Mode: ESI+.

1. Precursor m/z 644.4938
57.070|43 "C4H9+"
69.070|4 "C5H9+"
71.086|37 "C5H11+"
73.065|6 "C4H9O+"
85.101|30 "C6H13+"
87.044|10 "C4H7O2+"
89.060|100 "C4H9O2+"
97.101|5 "C7H13+"
99.117|6 "C7H15+"
111.117|5 "C8H15+"
117.091|8 "C6H13O2+"
133.086|61 "C6H13O3+"
177.112|16 "C8H17O4+"
Call: Tentatively CCCCCCCCCCCCOCCOCCOCCOCCOCCOCCOCCOCCOCCOCCO or a related isomer (C32H66O11, [M+NH4]+). Likely class: Organooxygen compounds. Estimated probability 0.54. Observed at 401 s.
Ranked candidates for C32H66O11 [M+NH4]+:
54% CCCCCCCCCCCCOCCOCCOCCOCCOCCOCCOCCOCCOCCOCCO
46% not listed

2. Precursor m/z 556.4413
57.070|48 "C4H9+"
71.086|39 "C5H11+"
73.065|6 "C4H9O+"
85.101|31 "C6H13+"
87.044|6 "C4H7O2+"
89.060|100 "C4H9O2+"
97.101|5 "C7H13+"
99.117|7 "C7H15+"
111.117|5 "C8H15+"
117.091|6 "C6H13O2+"
133.086|55 "C6H13O3+"
177.112|15 "C8H17O4+"
371.227|4 "C16H35O9+"
Call: Likely Octaethylene glycol monododecyl ether, CCCCCCCCCCCCOCCOCCOCCOCCOCCOCCOCCOCCO or a close isomer (C28H58O9, [M+NH4]+). Likely class: Organooxygen compounds. Estimated probability 0.74. Observed at 401 s.
Ranked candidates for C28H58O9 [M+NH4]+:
74% Octaethylene glycol monododecyl ether, CCCCCCCCCCCCOCCOCCOCCOCCOCCOCCOCCOCCO
26% not listed

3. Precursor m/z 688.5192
57.070|42 "C4H9+"
69.070|5 "C5H9+"
71.086|39 "C5H11+"
73.065|9 "C4H9O+"
85.101|30 "C6H13+"
87.044|11 "C4H7O2+"
89.060|100 "C4H9O2+"
97.101|5 "C7H13+"
99.117|7 "C7H15+"
111.117|5 "C8H15+"
117.091|8 "C6H13O2+"
133.086|55 "C6H13O3+"
177.112|16 "C8H17O4+"
Call: Tentatively CCCCCCCCCCCCOCCOCCOCCOCCOCCOCCOCCOCCOCCOCCOCCO or a related isomer (C34H70O12, [M+NH4]+). Likely class: Organooxygen compounds. Estimated probability 0.57. Observed at 402 s.
Ranked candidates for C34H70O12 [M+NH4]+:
57% CCCCCCCCCCCCOCCOCCOCCOCCOCCOCCOCCOCCOCCOCCOCCO
43% not listed

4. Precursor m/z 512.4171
57.070|45 "C4H9+"
71.086|40 "C5H11+"
73.065|5 "C4H9O+"
81.070|4 "C6H9+"
85.101|32 "C6H13+"
89.060|100 "C4H9O2+"
97.101|6 "C7H13+"
99.117|7 "C7H15+"
102.091|8
111.117|5 "C8H15+"
123.117|9 "C9H15+"
133.086|60 "C6H13O3+"
177.112|16 "C8H17O4+"
255.232|15 "C16H31O2+"
312.289|27
327.201|8 "C14H31O8+"
495.389|7 "C26H55O8+"
Call: Tentatively Dodecylheptaglycol, CCCCCCCCCCCCOCCOCCOCCOCCOCCOCCOCCO or a related isomer (C26H54O8, [M+NH4]+). Estimated probability 0.53. Observed at 402 s.
Ranked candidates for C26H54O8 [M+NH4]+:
53% Dodecylheptaglycol, CCCCCCCCCCCCOCCOCCOCCOCCOCCOCCOCCO
47% not listed

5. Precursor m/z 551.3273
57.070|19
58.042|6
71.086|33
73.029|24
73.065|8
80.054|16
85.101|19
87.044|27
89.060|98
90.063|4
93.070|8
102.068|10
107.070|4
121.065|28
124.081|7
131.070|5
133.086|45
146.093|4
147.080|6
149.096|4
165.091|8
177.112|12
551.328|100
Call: Small ions: 133.086 C6H13O3+, 121.065 C8H9O+, 93.070 C7H9+, 89.060 C4H9O2+, 87.044 C4H7O2+, 85.101 C6H13+, 73.065 C4H9O+, 73.029 C3H5O2+, 71.086 C5H11+, 57.070 C4H9+. Often a marker: 133.086 (polyethylene glycol unit), 89.060 (polyethylene glycol unit); isomers are possible. Observed at 404 s.

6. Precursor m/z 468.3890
57.070|47 "C4H9+"
71.086|42 "C5H11+"
73.065|4 "C4H9O+"
85.101|35 "C6H13+"
89.060|100
97.101|6 "C7H13+"
99.117|7 "C7H15+"
111.117|4 "C8H15+"
133.086|59
177.112|17
283.175|16 "C12H27O7+"
451.362|14 "C24H51O7+"
Call: Tentatively Hexaethylene glycol monododecyl ether, CCCCCCCCCCCCOCCOCCOCCOCCOCCOCCO or a related isomer (C24H50O7, [M+NH4]+). Likely class: Organooxygen compounds. Estimated probability 0.57. Observed at 404 s.
Ranked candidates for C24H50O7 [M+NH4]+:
57% Hexaethylene glycol monododecyl ether, CCCCCCCCCCCCOCCOCCOCCOCCOCCOCCO
43% not listed

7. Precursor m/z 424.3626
57.070|49 "C4H9+"
69.070|4 "C5H9+"
71.086|49 "C5H11+"
85.101|36 "C6H13+"
89.060|100
97.101|5 "C7H13+"
99.117|9 "C7H15+"
111.117|5 "C8H15+"
133.086|61
151.096|6 "C6H15O4+"
177.112|13
239.149|26 "C10H23O6+"
407.336|24 "C22H47O6+"
Call: Tentatively Laureth-5, CCCCCCCCCCCCOCCOCCOCCOCCOCCO or a related isomer (C22H46O6, [M+NH4]+). Likely class: Organooxygen compounds. Estimated probability 0.69. Observed at 404 s.
Ranked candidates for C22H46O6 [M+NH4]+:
69% Laureth-5, CCCCCCCCCCCCOCCOCCOCCOCCOCCO
7% CCCCCC(C)CCCCCOCCOCCOCCOCCOCCO
6% CCCCCCCCC(C)CCOCCOCCOCCOCCOCCO
3% CCCCCCC(C)CCCCOCCOCCOCCOCCOCCO
15% not listed

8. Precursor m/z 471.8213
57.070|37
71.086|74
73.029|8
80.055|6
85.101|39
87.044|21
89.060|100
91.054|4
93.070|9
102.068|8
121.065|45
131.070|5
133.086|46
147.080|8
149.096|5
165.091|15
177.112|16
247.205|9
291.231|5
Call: Small ions: 149.096 C10H13O+, 133.086 C6H13O3+, 131.070 C6H11O3+, 121.065 C8H9O+, 93.070 C7H9+, 89.060 C4H9O2+, 87.044 C4H7O2+, 85.101 C6H13+, 73.029 C3H5O2+, 71.086 C5H11+, 57.070 C4H9+. Often a marker: 133.086 (polyethylene glycol unit), 89.060 (polyethylene glycol unit); isomers are possible. Observed at 405 s.

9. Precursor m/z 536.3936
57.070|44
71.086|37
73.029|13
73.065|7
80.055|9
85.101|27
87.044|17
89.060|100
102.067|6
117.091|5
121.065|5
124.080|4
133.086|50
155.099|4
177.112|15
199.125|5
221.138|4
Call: Small ions: 133.086 C6H13O3+, 117.091 C6H13O2+, 89.060 C4H9O2+, 87.044 C4H7O2+, 85.101 C6H13+, 73.065 C4H9O+, 73.029 C3H5O2+, 71.086 C5H11+, 57.070 C4H9+. Often a marker: 133.086 (polyethylene glycol unit), 89.060 (polyethylene glycol unit); isomers are possible. Observed at 407 s.

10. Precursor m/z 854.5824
57.070|14 "C4H9+"
71.086|31 "C5H11+"
73.065|4 "C4H9O+"
85.101|19 "C6H13+"
87.044|30 "C4H7O2+"
89.060|100 "C4H9O2+"
121.065|14 "C8H9O+"
131.070|7 "C6H11O3+"
133.086|52 "C6H13O3+"
147.080|10 "C10H11O+"
149.096|6 "C10H13O+"
177.112|13 "C8H17O4+"
193.122|4 "C12H17O2+"
247.205|16 "C17H27O+"
291.231|18 "C19H31O2+"
Call: Tentatively CCCCCCCCCc1ccc(OCCOCCOCCOCCOCCOCCOCCOCCOCCOCCOCCOCCOCCOCCO)cc1 or a related isomer (C43H80O15, [M+NH4]+). Likely class: Phenol ethers. Estimated probability 0.52. Observed at 408 s.
Ranked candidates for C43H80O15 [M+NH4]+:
33% CCCCCCCCCc1ccc(OCCOCCOCCOCCOCCOCCOCCOCCOCCOCCOCCOCCOCCOCCO)cc1
6% CCC(C)CCC(CC)c1ccc(OCCOCCOCCOCCOCCOCCOCCOCCOCCOCCOCCOCCOCCOCCO)cc1
4% CCCCCCC(C)(C)c1ccc(OCCOCCOCCOCCOCCOCCOCCOCCOCCOCCOCCOCCOCCOCCO)cc1
57% not listed

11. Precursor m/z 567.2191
57.070|4 "C4H9+"
71.086|4 "C5H11+"
73.029|2 "C3H5O2+"
85.101|3 "C6H13+"
87.044|3 "C4H7O2+"
89.060|10 "C4H9O2+"
105.033|3 "C7H5O+"
121.065|2 "C8H9O+"
133.086|4 "C6H13O3+"
177.112|2 "C8H17O4+"
233.078|13 "C11H14NaO4+"
241.216|2 "C15H29O2+"
347.110|33 "C16H20NaO7+"
387.141|3 "C19H24NaO7+"
445.182|15 "C22H30NaO8+"
567.219|100 "precursor"
Call: Likely formula C29H36O10 ([M+Na]+, ion C29H36NaO10+). Estimated probability 0.75. Observed at 408 s.
Ranked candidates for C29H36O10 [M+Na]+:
23% 10-Deacetylbaccatin III, CC(=O)OC12COC1CC(O)C1(C)C(=O)C(O)C3=C(C)C(O)CC(O)(C(OC(=O)c4ccccc4)C21)C3(C)C
7% C=C(C)C12OC3(C)OC1C1C(O)C(C)(O)C(O)C4(O)C(O)C(C)=CC4C1(O3)C(C)C2OC(=O)c1ccccc1
70% not listed

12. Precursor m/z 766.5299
57.070|16 "C4H9+"
71.086|32 "C5H11+"
85.101|21 "C6H13+"
87.044|29 "C4H7O2+"
89.060|100 "C4H9O2+"
121.065|13 "C8H9O+"
131.070|10 "C6H11O3+"
133.086|62 "C6H13O3+"
147.080|10 "C10H11O+"
149.096|5 "C10H13O+"
165.091|8 "C10H13O2+"
175.096|5 "C8H15O4+"
177.112|15 "C8H17O4+"
247.205|19 "C17H27O+"
291.232|26 "C19H31O2+"
Call: Tentatively CCCCCCCCCc1ccc(OCCOCCOCCOCCOCCOCCOCCOCCOCCOCCOCCOCCO)cc1 or a related isomer (C39H72O13, [M+NH4]+). Estimated probability 0.52. Observed at 409 s.
Ranked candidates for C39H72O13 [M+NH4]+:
33% CCCCCCCCCc1ccc(OCCOCCOCCOCCOCCOCCOCCOCCOCCOCCOCCOCCO)cc1
4% CCCCCCC(C)(C)c1ccc(OCCOCCOCCOCCOCCOCCOCCOCCOCCOCCOCCOCCO)cc1
63% not listed

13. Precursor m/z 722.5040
57.070|17 "C4H9+"
71.086|37 "C5H11+"
85.101|20 "C6H13+"
87.044|28 "C4H7O2+"
89.060|100 "C4H9O2+"
121.065|15 "C8H9O+"
131.070|6 "C6H11O3+"
133.086|54 "C6H13O3+"
147.080|10 "C10H11O+"
149.096|5 "C10H13O+"
165.091|7 "C10H13O2+"
177.112|11 "C8H17O4+"
247.205|20 "C17H27O+"
291.231|21 "C19H31O2+"
Call: Tentatively CCCCCCCCCc1ccc(OCCOCCOCCOCCOCCOCCOCCOCCOCCOCCOCCO)cc1 or a related isomer (C37H68O12, [M+NH4]+). Likely class: Phenol ethers. Estimated probability 0.53. Observed at 409 s.
Ranked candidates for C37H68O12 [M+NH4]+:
37% CCCCCCCCCc1ccc(OCCOCCOCCOCCOCCOCCOCCOCCOCCOCCOCCO)cc1
11% CCCCCCC(C)(C)c1ccc(OCCOCCOCCOCCOCCOCCOCCOCCOCCOCCOCCO)cc1
6% CCC(C)CCC(CC)c1ccc(OCCOCCOCCOCCOCCOCCOCCOCCOCCOCCOCCO)cc1
46% not listed

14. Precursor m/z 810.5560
57.070|10 "C4H9+"
71.086|29 "C5H11+"
73.065|4 "C4H9O+"
85.101|17 "C6H13+"
87.044|28 "C4H7O2+"
89.060|100 "C4H9O2+"
117.091|4 "C6H13O2+"
121.065|12 "C8H9O+"
131.070|11 "C6H11O3+"
133.086|59 "C6H13O3+"
147.080|8 "C10H11O+"
149.096|5 "C10H13O+"
163.112|4 "C11H15O+"
165.091|6 "C10H13O2+"
177.112|12 "C8H17O4+"
247.205|19 "C17H27O+"
291.231|19 "C19H31O2+"
Call: Tentatively CCCCCCCCCc1ccc(OCCOCCOCCOCCOCCOCCOCCOCCOCCOCCOCCOCCOCCO)cc1 or a related isomer (C41H76O14, [M+NH4]+). Estimated probability 0.52. Observed at 409 s.
Ranked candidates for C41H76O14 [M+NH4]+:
23% CCCCCCCCCc1ccc(OCCOCCOCCOCCOCCOCCOCCOCCOCCOCCOCCOCCOCCO)cc1
5% CCCCCCC(C)(C)c1ccc(OCCOCCOCCOCCOCCOCCOCCOCCOCCOCCOCCOCCOCCO)cc1
5% CCC(C)CCC(CC)c1ccc(OCCOCCOCCOCCOCCOCCOCCOCCOCCOCCOCCOCCOCCO)cc1
3% CCCCCC(C)(CC)c1ccc(OCCOCCOCCOCCOCCOCCOCCOCCOCCOCCOCCOCCOCCO)cc1
64% not listed

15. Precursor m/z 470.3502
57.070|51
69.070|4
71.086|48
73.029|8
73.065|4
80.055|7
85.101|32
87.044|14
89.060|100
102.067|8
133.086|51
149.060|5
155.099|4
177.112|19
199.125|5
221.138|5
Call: Small ions: 133.086 C6H13O3+, 89.060 C4H9O2+, 87.044 C4H7O2+, 85.101 C6H13+, 73.029 C3H5O2+, 71.086 C5H11+, 57.070 C4H9+. Often a marker: 133.086 (polyethylene glycol unit), 89.060 (polyethylene glycol unit); isomers are possible. Observed at 410 s.

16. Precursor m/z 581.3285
57.070|42 "C4H9+"
71.086|31 "C5H11+"
73.029|8 "C3H5O2+"
73.065|7 "C4H9O+"
80.055|11
85.101|20 "C6H13+"
87.044|17 "C4H7O2+"
89.060|100 "C4H9O2+"
90.063|9
97.101|9 "C7H13+"
102.067|7
117.091|6 "C6H13O2+"
125.096|13 "C8H13O+"
127.112|5 "C8H15O+"
131.070|5 "C6H11O3+"
133.086|48 "C6H13O3+"
134.089|6
177.112|14 "C8H17O4+"
189.112|9 "C9H17O4+"
211.094|25 "C9H16NaO4+"
221.138|4 "C10H21O5+"
227.128|14 "C12H19O4+"
393.224|26 "C20H34NaO6+"
437.216|8 "C21H34NaO8+"
581.328|55 "precursor"
Call: Ion formula probably C29H50NaO10+. Observed at 411 s.

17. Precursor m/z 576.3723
55.055|7 "C4H7+"
57.070|35 "C4H9+"
67.054|9 "C5H7+"
71.086|17 "C5H11+"
83.086|12 "C6H11+"
85.101|13 "C6H13+"
87.044|19 "C4H7O2+"
89.060|44 "C4H9O2+"
93.070|5 "C7H9+"
97.101|39 "C7H13+"
107.085|10 "C8H11+"
109.101|7 "C8H13+"
121.065|15 "C8H9O+"
125.096|63 "C8H13O+"
127.112|17 "C8H15O+"
133.086|23 "C6H13O3+"
153.091|9 "C9H13O2+"
165.091|6 "C10H13O2+"
171.101|14 "C9H15O3+"
177.112|7 "C8H17O4+"
189.112|65 "C9H17O4+"
201.149|5 "C11H21O3+"
227.128|100 "C12H19O4+"
245.138|9 "C12H21O5+"
371.242|55 "C20H35O6+"
397.222|36
415.233|30 "C21H35O8+"
541.334|11
Call: Ion formula probably C29H54NO10+. Observed at 411 s.

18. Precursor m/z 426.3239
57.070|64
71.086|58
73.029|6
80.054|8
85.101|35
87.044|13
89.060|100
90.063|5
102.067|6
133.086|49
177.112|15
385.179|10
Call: Small ions: 133.086 C6H13O3+, 89.060 C4H9O2+, 87.044 C4H7O2+, 85.101 C6H13+, 73.029 C3H5O2+, 71.086 C5H11+, 57.070 C4H9+. Often a marker: 133.086 (polyethylene glycol unit), 89.060 (polyethylene glycol unit); isomers are possible. Observed at 412 s.

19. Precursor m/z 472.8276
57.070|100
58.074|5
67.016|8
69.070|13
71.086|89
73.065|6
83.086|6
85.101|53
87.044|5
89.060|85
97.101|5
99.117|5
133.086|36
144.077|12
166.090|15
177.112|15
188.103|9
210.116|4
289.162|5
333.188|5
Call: Small ions: 144.077 C5H10N3O2+, 133.086 C6H13O3+, 89.060 C4H9O2+, 87.044 C4H7O2+, 85.101 C6H13+, 83.086 C6H11+, 73.065 C4H9O+, 71.086 C5H11+, 69.070 C5H9+, 57.070 C4H9+. Often a marker: 133.086 (polyethylene glycol unit), 89.060 (polyethylene glycol unit); isomers are possible. Observed at 412 s.

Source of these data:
Instrument: Q Exactive
Sample: method: C18 reversed-phase, positive mode, Q Exactive DDA; run type: blank
Title: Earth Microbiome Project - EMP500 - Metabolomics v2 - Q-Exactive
